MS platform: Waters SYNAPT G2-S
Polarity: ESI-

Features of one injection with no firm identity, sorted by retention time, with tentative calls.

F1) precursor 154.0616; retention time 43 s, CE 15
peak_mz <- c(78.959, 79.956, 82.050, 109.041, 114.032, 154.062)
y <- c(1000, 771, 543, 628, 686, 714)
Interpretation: Ion formula C6H8N3O2-; adduct and structure open. A better scan would help confirm this.

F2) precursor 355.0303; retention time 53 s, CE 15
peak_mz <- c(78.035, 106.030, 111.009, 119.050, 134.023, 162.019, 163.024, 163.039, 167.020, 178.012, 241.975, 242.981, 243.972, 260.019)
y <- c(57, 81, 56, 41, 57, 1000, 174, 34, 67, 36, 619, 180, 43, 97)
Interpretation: No confident formula. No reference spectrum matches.

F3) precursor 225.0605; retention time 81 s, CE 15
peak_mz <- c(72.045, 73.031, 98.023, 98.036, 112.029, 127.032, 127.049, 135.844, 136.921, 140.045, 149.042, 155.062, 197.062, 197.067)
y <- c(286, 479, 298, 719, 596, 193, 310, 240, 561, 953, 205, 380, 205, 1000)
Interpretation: Possibly a dimer of the ion at 112.029. Mass differences fit CO to 197.067. No confident formula. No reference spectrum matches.
